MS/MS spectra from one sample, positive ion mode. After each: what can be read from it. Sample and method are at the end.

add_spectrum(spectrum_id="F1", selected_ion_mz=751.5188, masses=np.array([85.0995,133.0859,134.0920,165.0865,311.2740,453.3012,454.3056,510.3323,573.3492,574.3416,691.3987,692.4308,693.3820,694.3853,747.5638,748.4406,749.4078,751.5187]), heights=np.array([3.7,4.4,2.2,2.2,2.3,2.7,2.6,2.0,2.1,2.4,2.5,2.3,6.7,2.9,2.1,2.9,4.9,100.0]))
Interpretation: Best ion formula, uncertain: C37H76NaO13+. This ion alone may not settle the call. It comes off at 6.7 min.

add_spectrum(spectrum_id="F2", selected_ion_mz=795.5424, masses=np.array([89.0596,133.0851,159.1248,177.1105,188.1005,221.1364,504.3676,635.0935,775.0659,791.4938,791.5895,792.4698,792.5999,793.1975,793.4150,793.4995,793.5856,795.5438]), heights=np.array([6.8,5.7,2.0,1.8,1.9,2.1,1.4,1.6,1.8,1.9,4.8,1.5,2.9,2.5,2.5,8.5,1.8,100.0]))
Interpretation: Best ion formula, uncertain: C39H80NaO14+. This ion alone may not settle the call. It comes off at 6.7 min.

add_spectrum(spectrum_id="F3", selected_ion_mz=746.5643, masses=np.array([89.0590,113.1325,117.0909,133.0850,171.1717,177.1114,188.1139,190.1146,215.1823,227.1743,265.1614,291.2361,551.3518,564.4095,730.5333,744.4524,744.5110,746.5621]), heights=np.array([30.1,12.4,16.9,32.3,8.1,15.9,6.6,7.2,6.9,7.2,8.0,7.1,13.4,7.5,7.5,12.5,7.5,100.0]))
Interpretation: The ion is C37H80NO13+. This scan alone may not settle the call. It comes off at 6.7 min.

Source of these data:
Organism: Homo sapiens
Acquired on: maXis
Study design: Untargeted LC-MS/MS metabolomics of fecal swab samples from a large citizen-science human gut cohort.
Material: feces
Clinical group: unhealthy (not otherwise specified)
Extract: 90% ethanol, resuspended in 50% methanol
Dataset: AmericanGut3K dataset
Accession: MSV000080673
